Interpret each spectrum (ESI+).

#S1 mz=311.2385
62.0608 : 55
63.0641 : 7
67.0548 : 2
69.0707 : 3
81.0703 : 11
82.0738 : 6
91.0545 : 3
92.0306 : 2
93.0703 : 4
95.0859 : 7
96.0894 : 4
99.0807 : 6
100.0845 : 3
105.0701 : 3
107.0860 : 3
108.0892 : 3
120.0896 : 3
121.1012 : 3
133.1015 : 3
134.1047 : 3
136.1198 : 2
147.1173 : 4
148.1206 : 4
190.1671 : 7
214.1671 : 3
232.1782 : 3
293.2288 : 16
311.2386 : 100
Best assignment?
Precursor loses H2O to 293.2288. Small ions: 147.1173 C11H15+, 133.1015 C10H13+, 121.1012 C9H13+, 107.0860 C8H11+, 105.0701 C8H9+, 99.0807 C6H11O+, 95.0859 C7H11+, 93.0703 C7H9+, 81.0703 C6H9+. Observed at 682 s.

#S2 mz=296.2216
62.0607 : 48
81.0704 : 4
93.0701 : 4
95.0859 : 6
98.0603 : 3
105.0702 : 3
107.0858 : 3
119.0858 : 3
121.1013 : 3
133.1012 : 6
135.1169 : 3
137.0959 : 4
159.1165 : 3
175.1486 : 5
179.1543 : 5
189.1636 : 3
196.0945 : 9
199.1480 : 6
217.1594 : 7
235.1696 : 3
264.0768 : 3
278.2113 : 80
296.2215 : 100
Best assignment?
Ion formula C17H30NO3+; adduct and structure open. Observed at 682 s.

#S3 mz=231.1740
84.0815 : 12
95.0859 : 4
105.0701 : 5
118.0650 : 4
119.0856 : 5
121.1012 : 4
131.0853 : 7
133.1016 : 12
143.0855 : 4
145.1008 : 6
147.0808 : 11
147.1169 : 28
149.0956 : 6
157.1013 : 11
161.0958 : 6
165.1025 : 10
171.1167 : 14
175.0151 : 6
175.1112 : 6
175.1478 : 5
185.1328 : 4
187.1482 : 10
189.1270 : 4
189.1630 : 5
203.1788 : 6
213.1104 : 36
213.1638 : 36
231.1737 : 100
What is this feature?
Precursor loses H2O to 213.1638, CO to 203.1788, C3H6 to 189.1270, C4H8 to 175.1112. Small ions: 157.1013 C12H13+, 147.1169 C11H15+, 143.0855 C11H11+, 133.1016 C10H13+, 121.1012 C9H13+, 119.0856 C9H11+, 105.0701 C8H9+, 95.0859 C7H11+. Observed at 682 s.

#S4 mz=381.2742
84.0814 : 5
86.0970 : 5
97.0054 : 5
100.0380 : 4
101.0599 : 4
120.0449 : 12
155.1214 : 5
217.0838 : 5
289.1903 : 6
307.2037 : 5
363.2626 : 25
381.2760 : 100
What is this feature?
Best ion formula, uncertain: C21H37N2O4+. Another ion of the same compound would help confirm this. Observed at 684 s.

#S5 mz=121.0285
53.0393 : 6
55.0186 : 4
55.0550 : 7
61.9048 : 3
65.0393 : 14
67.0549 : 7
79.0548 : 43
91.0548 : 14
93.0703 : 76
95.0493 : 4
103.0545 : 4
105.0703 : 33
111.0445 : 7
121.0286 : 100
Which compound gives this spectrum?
Ion formula C7H5O2+; adduct and structure open. Observed at 684 s.

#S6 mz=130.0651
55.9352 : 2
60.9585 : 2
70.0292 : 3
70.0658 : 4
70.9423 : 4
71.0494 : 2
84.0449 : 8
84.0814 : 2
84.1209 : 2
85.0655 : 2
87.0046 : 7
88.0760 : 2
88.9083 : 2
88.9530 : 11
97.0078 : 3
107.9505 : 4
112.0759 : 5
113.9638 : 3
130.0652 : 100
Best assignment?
Best ion formula, uncertain: C9H8N+. Possibly formed in the source. Observed at 685 s.

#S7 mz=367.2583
179.0457 : 1
251.1761 : 1 C14H23N2O2+
275.1755 : 7
293.1857 : 11
307.2381 : 3 C18H31N2O2+ loss of C2H4O2
349.2487 : 25 C20H33N2O3+ loss of H2O
367.2599 : 100 C20H35N2O4+ precursor
Identity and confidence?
[M+H]+ of C20H34N2O4; best candidate, uncertain: CCCCCCC1CCC2(NC(=O)NC2=O)C1CCCCCCC(=O)O. Observed at 687 s.

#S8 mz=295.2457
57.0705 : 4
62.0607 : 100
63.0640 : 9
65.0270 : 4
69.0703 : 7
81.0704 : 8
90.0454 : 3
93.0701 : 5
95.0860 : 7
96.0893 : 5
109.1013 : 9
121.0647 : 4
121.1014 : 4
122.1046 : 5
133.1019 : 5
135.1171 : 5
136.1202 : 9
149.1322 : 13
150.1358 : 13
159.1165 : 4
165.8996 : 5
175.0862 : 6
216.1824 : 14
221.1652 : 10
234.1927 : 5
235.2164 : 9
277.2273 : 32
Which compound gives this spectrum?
Best ion formula, uncertain: C18H32NO2+. What was isolated is the M+1 isotope of that ion. Observed at 688 s.

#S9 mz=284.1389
62.0608 : 10 C2H8NO+
82.0654 : 6 C5H8N+
114.0916 : 8 C6H12NO+
224.1184 : 7 C14H14N3+ loss of C2H4O2
252.1129 : 100 C15H14N3O+ loss of CH4O
253.1207 : 5
266.2110 : 4
284.1389 : 61 C16H18N3O2+ precursor
Identity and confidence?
Likely formula C16H17N3O2 ([M+H]+, ion C16H18N3O2+). Observed at 690 s.

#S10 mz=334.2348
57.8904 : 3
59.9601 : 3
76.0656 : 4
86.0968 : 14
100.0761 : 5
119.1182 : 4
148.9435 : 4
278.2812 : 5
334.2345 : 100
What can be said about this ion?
Ion formula C18H33NNaO3+; adduct and structure open. Another ion of the same compound would help confirm this. Observed at 690 s.

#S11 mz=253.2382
70.0658 : 100 C4H8N+
98.9845 : 12
112.0872 : 42 C5H10N3+
221.2018 : 8
235.2170 : 12
Best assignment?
Best ion formula, uncertain: C14H29N4+. Observed at 693 s.

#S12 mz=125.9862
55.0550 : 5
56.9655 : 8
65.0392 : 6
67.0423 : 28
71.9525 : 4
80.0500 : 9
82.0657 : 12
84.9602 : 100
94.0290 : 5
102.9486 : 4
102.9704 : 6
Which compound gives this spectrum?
Not annotated. Observed at 693 s.

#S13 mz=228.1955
56.0502 : 15 C3H6N+
57.0706 : 3
67.0549 : 6 C5H7+
69.0705 : 8 C5H9+
95.0860 : 4
109.1015 : 25 C8H13+
111.1171 : 4 C8H15+
119.0858 : 6 C9H11+
136.1120 : 5
137.0962 : 8
154.1226 : 100 C9H16NO+ loss of C4H10O
172.1329 : 5 C9H18NO2+ loss of C4H8
228.1958 : 33 C13H26NO2+ precursor
Best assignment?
Likely formula C13H25NO2 ([M+H]+, ion C13H26NO2+). Likely class: Carboxylic acids and derivatives. Observed at 694 s.

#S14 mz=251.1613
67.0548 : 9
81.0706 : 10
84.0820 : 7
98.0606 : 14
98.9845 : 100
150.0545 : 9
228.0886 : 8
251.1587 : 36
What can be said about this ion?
Small ions: 81.0706 C6H9+, 67.0548 C5H7+. Observed at 694 s.

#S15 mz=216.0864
80.0500 : 19 C5H6N+
84.0814 : 8 C5H10N+
108.0446 : 6 C6H6NO+
112.0759 : 6 C6H10NO+
126.0552 : 23 C6H8NO2+ loss of C3H6O3
128.0709 : 3
156.0654 : 100 C7H10NO3+ loss of C2H4O2
172.0972 : 6 C8H14NO3+ loss of CO2
Annotation?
Likely formula C9H13NO5 ([M+H]+, ion C9H14NO5+). Likely class: Carboxylic acids and derivatives. Observed at 695 s.

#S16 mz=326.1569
62.0607 : 7 C2H8NO+
194.0787 : 100 C8H13NNaO3+
226.1048 : 37 C9H17NNaO4+
238.0684 : 19 C9H13NNaO5+ loss of C5H12O
270.0947 : 4
Best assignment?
Best ion formula, uncertain: C14H25NNaO6+. Observed at 695 s.

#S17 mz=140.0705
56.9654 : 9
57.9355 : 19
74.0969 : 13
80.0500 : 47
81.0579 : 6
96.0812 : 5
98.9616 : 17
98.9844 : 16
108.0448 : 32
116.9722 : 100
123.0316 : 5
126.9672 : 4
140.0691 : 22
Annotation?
Best ion formula, uncertain: C7H10NO2+. Some main peaks are unassigned, so the spectrum may be mixed. Observed at 695 s.

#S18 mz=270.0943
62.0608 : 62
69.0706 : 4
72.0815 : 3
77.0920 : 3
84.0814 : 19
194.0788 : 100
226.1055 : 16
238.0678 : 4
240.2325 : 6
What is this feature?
Precursor loses CO2 to 226.1055. Small ions: 84.0814 C5H10N+. Commonly read as 84.0814 (lysine or pipecolate immonium), though other structures fit. Observed at 696 s.

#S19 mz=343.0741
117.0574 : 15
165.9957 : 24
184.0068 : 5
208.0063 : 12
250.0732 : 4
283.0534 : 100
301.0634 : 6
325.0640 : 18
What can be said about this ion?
Likely formula C17H14N2O4S ([M+H]+, ion C17H15N2O4S+). Observed at 697 s.

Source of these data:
Species: Caenorhabditis elegans
Instrument: Q Exactive HF
Study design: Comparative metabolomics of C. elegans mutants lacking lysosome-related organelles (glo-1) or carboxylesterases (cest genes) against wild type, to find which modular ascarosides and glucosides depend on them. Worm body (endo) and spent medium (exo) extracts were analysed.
Sample metadata: method: MS2 acquisition: top5; genotype: wild type (N2); material: spent medium (exo-metabolome)
Dataset: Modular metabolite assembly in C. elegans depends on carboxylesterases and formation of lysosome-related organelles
